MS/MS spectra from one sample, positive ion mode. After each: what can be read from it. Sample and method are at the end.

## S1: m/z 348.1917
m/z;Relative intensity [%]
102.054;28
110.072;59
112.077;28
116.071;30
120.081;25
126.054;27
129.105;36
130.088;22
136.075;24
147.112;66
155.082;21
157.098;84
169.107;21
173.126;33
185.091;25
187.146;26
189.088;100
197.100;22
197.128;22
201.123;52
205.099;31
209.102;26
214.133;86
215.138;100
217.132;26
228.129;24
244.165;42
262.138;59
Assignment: By mass alone: 147.112 C6H15N2O2+, 120.081 C8H10N+, 116.071 C5H10NO2+, 102.054 C4H8NO2+. Possible markers: 120.081 (phenylalanine immonium). It comes off at 3.3 min.

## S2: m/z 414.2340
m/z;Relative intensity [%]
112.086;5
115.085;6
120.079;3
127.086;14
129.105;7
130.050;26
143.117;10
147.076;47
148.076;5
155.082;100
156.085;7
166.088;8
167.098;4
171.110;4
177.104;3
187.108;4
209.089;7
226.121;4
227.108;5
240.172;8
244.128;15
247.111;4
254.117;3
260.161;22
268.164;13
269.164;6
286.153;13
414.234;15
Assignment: [M+H]+ of C18H31N5O6; a weak lead is CC(C)CC(NC(=O)CNC(=O)C1CCCN1)C(=O)NC(CCC(N)=O)C(=O)O or something close to it. Likely class: Polypeptides. Confidence 0.50. It comes off at 3.2 min.
Chance of each structure for C18H31N5O6 [M+H]+: CC(C)CC(NC(=O)CNC(=O)C1CCCN1)C(=O)NC(CCC(N)=O)C(=O)O, p=0.19 | CCC(C)C(NC(=O)CNC(=O)C1CCCN1)C(=O)NC(CCC(N)=O)C(=O)O (in silico), p=0.05 | not listed, p=0.76
Annotated peaks: 112.086 = C5H10N3+ | 127.086 = C6H11N2O+ | 130.050 = C5H8NO3+ | 143.117 = C7H15N2O+ | 147.076 = C5H11N2O3+ | 148.076 = C9H10NO+ | 155.082 = C7H11N2O2+ | 187.108 = C8H15N2O3+ | 209.089 = C5H13N4O5+ | 244.128 = C10H18N3O4+ | 260.161 = C11H22N3O4+ | 268.164 = C13H22N3O3+ | 269.164 = C17H21N2O+ | 286.153 = C16H20N3O2+ | 414.234 = precursor

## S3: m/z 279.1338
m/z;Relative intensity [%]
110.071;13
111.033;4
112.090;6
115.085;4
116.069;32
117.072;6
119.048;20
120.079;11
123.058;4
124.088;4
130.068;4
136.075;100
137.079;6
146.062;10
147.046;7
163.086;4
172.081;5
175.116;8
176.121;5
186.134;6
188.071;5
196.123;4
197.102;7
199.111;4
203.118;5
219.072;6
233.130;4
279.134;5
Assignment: Ion C14H19N2O4+, likely [M+H]+ of C14H18N2O4; structure open. Likely class: Carboxylic acids and derivatives. A better scan would help confirm this. Confidence 0.70. It comes off at 3.2 min.
Annotated peaks: 119.048 = C8H7O+ | 136.075 = C8H10NO+ | 163.086 = C9H11N2O+ | 188.071 = C11H10NO2+ | 203.118 = C12H15N2O+ | 279.134 = precursor

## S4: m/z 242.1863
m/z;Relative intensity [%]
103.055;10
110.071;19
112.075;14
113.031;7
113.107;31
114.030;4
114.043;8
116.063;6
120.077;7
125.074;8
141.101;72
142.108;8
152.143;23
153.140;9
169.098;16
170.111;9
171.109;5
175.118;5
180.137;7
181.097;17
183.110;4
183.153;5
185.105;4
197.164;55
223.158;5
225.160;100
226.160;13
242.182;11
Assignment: Ion C12H24N3O2+, likely [M+H]+ of C12H23N3O2; structure open. Confidence 0.82. It comes off at 3.1 min.
Chance of each structure for C12H23N3O2 [M+H]+: 3-(4-aminobutyl)-6-(2-methylpropyl)piperazine-2,5-dione, CC(C)CC1NC(=O)C(CCCCN)NC1=O, p=0.25 | 3-(4-aminobutyl)-6-[(2S)-butan-2-yl]piperazine-2,5-dione, CCC(C)C1NC(=O)C(CCCCN)NC1=O (in silico), p=0.06 | not listed, p=0.69
Annotated peaks: 103.055 = C8H7+ | 110.071 = C5H8N3+ | 112.075 = C6H10NO+ | 113.107 = C6H13N2+ | 114.030 = C3H4N3O2+ | 120.077 = C3H10N3O2+ | 152.143 = C10H18N+ | 180.137 = C11H18NO+ | 197.164 = C11H21N2O+ | 225.160 = C12H21N2O2+

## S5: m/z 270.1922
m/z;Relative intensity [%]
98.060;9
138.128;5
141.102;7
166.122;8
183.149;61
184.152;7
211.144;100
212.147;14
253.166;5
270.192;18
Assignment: [M+H]+ of C12H23N5O2; a weak lead is cyclo(L-Leu-Arg), CC(C)CC1NC(=O)C(CCCNC(=N)N)NC1=O or something close to it. Likely class: Carboxylic acids and derivatives. Confidence 0.51. It comes off at 3.2 min.
Chance of each structure for C12H23N5O2 [M+H]+: cyclo(L-Leu-Arg), CC(C)CC1NC(=O)C(CCCNC(=N)N)NC1=O, p=0.36 | CCC(C)C1NC(=O)C(CCCNC(=N)N)NC1=O (in silico), p=0.08 | not listed, p=0.56
Annotated peaks: 98.060 = C5H8NO+ | 138.128 = C9H16N+ | 141.102 = C7H13N2O+ | 166.122 = C10H16NO+ | 183.149 = C10H19N2O+ | 211.144 = C11H19N2O2+ | 253.166 = C12H21N4O2+ | 270.192 = precursor

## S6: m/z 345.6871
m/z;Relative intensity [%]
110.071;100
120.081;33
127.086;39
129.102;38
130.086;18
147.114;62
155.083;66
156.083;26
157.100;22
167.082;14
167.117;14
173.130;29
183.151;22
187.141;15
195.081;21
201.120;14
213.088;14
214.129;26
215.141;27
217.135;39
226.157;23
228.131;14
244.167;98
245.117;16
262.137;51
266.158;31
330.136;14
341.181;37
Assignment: By mass alone: 120.081 C8H10N+, 110.071 C5H8N3+. Possible markers: 120.081 (phenylalanine immonium), 110.071 (histidine immonium). It comes off at 3.3 min.

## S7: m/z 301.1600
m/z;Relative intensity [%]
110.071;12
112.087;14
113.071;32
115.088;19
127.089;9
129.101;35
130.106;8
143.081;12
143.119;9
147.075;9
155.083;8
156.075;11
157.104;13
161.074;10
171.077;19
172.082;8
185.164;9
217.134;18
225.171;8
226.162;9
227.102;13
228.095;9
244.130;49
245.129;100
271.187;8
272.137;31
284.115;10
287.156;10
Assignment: By mass alone: 143.119 C7H15N2O+. It comes off at 3.4 min.

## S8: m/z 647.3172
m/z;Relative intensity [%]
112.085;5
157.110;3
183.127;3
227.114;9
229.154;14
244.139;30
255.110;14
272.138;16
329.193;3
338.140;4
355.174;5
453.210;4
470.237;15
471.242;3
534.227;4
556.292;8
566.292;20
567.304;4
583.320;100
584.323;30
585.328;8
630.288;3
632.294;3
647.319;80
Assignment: Ion formula probably C26H47N8O9S+. Confidence 0.87. It comes off at 3.3 min.
Annotated peaks: 227.114 = C9H15N4O3+ | 229.154 = C11H21N2O3+ | 244.139 = C9H18N5O3+ | 556.292 = C24H42N7O6S+ | 647.319 = precursor

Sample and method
Sample origin: Staphylococcus aureus
Mass spectrometer: maXis
Sample: extract: methanol-water (4:1); setting: anaerobic; medium: BHI with XAD16; treatment: monoculture; method: C18 reversed phase, maXis Q-TOF, ESI positive; material: culture XAD16 extract; strain: JE2
Title: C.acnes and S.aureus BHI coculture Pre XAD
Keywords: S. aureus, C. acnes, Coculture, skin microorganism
